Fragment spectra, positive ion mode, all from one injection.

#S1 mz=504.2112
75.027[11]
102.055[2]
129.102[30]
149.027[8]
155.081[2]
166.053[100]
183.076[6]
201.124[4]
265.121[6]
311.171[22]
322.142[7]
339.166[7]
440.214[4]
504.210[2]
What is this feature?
C20H34N5O8S+; most likely C20H33N5O8S as [M+H]+. No structure assigned. tR 52 s.
Chance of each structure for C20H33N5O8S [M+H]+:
CC(NC(=O)C1CCC(=O)N1)C(=O)NCC(=O)NC(C(=O)NC(CCS(C)=O)C(=O)O)C(C)C (in silico): 0.20
none of these: 0.80
Peak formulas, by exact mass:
75.027 = C3H7S+
129.102 = C6H13N2O+
149.027 = C5H9O3S+
166.053 = C5H12NO3S+
183.076 = C8H11N2O3+
265.121 = C10H21N2O4S+
339.166 = C15H23N4O5+ (loss of C5H11NO3S)
440.214 = C19H30N5O7+ (loss of CH4OS)
504.210 = C20H34N5O8S+ (precursor)

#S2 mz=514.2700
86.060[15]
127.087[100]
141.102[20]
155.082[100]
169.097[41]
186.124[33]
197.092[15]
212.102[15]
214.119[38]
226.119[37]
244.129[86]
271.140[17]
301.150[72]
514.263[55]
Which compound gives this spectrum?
Tentatively CC(C)C(NC(=O)C1CCCN1C(=O)CN)C(=O)NCC(=O)N1CCCC1C(=O)NC(CO)C(=O)O or a related isomer (C22H36N6O8, [M+H]+). The selected precursor is its M+1 isotope peak. tR 48 s.

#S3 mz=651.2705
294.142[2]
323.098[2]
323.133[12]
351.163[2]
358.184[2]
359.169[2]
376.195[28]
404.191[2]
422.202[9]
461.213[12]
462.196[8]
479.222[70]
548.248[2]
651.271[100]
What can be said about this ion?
C25H40N8NaO11+; most likely C25H40N8O11 as [M+Na]+. No structure assigned. tR 47 s.
Peak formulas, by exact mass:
323.133 = C12H20N4NaO5+
651.271 = C25H40N8NaO11+ (precursor)

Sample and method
Acquired on: Q Exactive
Preparation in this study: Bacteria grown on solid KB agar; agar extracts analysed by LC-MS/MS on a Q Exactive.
This injection: run type: medium control; medium: KB agar
Study: Pseud Bac interaction
MassIVE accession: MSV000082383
